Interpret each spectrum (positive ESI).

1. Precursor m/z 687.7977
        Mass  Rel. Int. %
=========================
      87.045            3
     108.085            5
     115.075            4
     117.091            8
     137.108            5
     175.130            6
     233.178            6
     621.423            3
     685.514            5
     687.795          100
Small ions: 117.091 C6H13O2+. No formula scored well. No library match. Observed at 8.9 min.

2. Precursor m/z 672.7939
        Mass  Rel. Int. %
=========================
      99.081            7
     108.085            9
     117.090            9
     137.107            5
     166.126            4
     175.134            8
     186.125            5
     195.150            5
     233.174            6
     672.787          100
Small ions: 137.107 C8H13N2+, 99.081 C6H11O+. No formula scored well. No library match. Observed at 8.9 min.

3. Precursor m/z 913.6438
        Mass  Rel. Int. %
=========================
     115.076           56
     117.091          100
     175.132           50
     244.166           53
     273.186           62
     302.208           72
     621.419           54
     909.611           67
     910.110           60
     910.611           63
Small ions: 117.091 C6H13O2+. No formula scored well. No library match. Observed at 9.0 min.

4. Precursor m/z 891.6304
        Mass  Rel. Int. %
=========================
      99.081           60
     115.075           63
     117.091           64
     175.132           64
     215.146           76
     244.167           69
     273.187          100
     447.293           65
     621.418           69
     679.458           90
Small ions: 117.091 C6H13O2+, 115.075 C6H11O2+. No formula scored well. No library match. Observed at 9.0 min.

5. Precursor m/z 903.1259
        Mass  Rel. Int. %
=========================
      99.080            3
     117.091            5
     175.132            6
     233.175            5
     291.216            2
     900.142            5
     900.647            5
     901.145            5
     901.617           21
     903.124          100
Small ions: 99.080 C6H11O+. No formula scored well. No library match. Observed at 9.0 min.

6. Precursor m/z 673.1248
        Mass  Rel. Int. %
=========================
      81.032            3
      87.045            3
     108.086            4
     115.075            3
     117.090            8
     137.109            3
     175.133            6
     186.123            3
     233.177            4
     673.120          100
Small ions: 115.075 C6H11O2+. No formula scored well. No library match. Observed at 9.0 min.

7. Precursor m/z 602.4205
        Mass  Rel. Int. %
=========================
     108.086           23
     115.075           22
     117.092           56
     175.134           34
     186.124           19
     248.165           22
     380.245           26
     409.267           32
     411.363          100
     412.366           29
Small ions: 115.075 C6H11O2+. No formula scored well. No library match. Observed at 9.0 min.

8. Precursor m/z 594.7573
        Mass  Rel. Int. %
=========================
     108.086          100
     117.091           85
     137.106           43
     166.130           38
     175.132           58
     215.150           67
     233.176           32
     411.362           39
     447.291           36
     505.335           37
Small ions: 117.091 C6H13O2+. No formula scored well. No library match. Observed at 9.0 min.

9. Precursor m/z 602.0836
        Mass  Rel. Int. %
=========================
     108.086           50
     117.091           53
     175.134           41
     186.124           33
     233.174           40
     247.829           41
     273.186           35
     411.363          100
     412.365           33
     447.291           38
Small ions: 117.091 C6H13O2+. No formula scored well. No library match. Observed at 9.0 min.

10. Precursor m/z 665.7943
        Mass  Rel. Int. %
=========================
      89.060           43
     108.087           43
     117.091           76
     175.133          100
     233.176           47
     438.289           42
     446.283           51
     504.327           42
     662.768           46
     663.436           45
Small ions: 89.060 C4H9O2+. No formula scored well. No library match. Observed at 9.0 min.

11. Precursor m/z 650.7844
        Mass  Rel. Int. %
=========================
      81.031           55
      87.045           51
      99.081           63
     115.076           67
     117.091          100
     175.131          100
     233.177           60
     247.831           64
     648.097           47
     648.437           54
Small ions: 115.076 C6H11O2+, 99.081 C6H11O+, 87.045 C4H7O2+. No formula scored well. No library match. Observed at 9.0 min.

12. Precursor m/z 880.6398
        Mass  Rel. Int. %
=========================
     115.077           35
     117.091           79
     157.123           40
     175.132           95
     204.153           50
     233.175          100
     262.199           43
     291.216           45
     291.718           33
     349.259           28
Small ions: 157.123 C9H17O2+, 117.091 C6H13O2+. No formula scored well. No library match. Observed at 9.0 min.

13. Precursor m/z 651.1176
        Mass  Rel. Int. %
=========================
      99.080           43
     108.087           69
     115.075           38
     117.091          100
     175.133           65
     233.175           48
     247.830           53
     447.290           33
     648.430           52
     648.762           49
Small ions: 117.091 C6H13O2+, 115.075 C6H11O2+, 99.080 C6H11O+. No formula scored well. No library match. Observed at 9.0 min.

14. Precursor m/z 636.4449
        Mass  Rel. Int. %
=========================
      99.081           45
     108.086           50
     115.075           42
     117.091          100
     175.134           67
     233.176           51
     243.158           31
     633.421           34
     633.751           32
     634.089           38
Small ions: 117.091 C6H13O2+, 115.075 C6H11O2+, 99.081 C6H11O+. No formula scored well. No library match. Observed at 9.1 min.

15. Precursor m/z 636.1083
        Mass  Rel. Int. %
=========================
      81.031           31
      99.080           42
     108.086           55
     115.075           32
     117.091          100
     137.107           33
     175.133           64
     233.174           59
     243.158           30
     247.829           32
Small ions: 137.107 C8H13N2+, 117.091 C6H13O2+, 115.075 C6H11O2+, 99.080 C6H11O+. No formula scored well. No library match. Observed at 9.1 min.

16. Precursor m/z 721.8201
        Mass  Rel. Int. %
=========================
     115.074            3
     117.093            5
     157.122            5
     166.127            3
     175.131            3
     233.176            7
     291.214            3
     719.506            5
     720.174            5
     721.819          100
Small ions: 157.122 C9H17O2+. No formula scored well. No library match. Observed at 9.1 min.

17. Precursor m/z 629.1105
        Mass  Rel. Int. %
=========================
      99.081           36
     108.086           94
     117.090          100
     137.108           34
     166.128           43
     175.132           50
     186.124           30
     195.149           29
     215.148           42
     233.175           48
Small ions: 137.108 C8H13N2+, 99.081 C6H11O+. No formula scored well. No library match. Observed at 9.1 min.

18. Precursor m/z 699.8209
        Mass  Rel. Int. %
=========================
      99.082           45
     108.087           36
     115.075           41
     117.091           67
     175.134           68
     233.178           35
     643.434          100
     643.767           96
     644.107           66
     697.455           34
Small ions: 117.091 C6H13O2+. No formula scored well. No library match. Observed at 9.1 min.

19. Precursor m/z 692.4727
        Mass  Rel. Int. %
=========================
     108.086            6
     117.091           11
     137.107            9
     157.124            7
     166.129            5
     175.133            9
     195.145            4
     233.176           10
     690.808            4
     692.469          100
Small ions: 137.107 C8H13N2+, 117.091 C6H13O2+. No formula scored well. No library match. Observed at 9.1 min.

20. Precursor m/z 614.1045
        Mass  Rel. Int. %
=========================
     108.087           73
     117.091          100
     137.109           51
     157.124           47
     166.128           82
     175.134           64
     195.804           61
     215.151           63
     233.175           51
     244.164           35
Small ions: 117.091 C6H13O2+. No formula scored well. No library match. Observed at 9.1 min.

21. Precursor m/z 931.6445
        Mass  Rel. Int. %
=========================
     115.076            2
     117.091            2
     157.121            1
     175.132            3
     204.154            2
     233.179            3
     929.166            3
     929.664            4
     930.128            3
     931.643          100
Small ions: 117.091 C6H13O2+. No formula scored well. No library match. Observed at 9.1 min.

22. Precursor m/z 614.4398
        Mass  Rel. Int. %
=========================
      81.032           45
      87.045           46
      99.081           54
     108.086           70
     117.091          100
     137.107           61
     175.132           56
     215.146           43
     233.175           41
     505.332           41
Small ions: 137.107 C8H13N2+, 117.091 C6H13O2+. No formula scored well. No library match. Observed at 9.2 min.

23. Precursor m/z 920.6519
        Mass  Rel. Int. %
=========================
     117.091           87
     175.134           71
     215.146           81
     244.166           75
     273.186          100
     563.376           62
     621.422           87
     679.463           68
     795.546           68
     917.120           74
Small ions: 117.091 C6H13O2+. No formula scored well. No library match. Observed at 9.2 min.

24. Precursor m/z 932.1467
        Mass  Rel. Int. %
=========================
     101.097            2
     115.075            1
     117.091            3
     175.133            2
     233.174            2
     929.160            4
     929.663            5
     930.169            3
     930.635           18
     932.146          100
Small ions: 115.075 C6H11O2+. No formula scored well. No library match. Observed at 9.2 min.

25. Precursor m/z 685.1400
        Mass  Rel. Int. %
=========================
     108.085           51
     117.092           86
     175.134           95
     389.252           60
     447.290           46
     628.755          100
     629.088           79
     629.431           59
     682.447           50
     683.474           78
No formula scored well. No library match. Observed at 9.2 min.

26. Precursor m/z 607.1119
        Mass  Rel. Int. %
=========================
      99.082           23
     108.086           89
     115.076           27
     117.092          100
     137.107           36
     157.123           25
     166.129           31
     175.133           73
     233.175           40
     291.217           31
Small ions: 157.123 C9H17O2+, 137.107 C8H13N2+, 117.092 C6H13O2+, 115.076 C6H11O2+. No formula scored well. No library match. Observed at 9.2 min.

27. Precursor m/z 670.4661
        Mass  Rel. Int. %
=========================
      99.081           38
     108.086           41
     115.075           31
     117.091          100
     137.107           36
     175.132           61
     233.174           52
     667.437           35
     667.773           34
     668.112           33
Small ions: 137.107 C8H13N2+, 117.091 C6H13O2+, 99.081 C6H11O+. No formula scored well. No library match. Observed at 9.2 min.

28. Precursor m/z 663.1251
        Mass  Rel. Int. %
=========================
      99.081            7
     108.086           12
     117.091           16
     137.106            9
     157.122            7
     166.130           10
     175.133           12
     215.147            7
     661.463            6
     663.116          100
Small ions: 157.122 C9H17O2+, 137.106 C8H13N2+, 117.091 C6H13O2+, 99.081 C6H11O+. No formula scored well. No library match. Observed at 9.2 min.

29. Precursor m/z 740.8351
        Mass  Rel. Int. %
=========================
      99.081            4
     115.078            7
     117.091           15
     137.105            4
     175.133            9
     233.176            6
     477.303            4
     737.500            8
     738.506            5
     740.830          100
Small ions: 117.091 C6H13O2+. No formula scored well. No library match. Observed at 9.2 min.

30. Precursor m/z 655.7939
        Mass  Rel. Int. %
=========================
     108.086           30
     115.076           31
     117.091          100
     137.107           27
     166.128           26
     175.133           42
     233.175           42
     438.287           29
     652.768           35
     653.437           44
Small ions: 137.107 C8H13N2+, 117.091 C6H13O2+, 115.076 C6H11O2+. No formula scored well. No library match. Observed at 9.2 min.
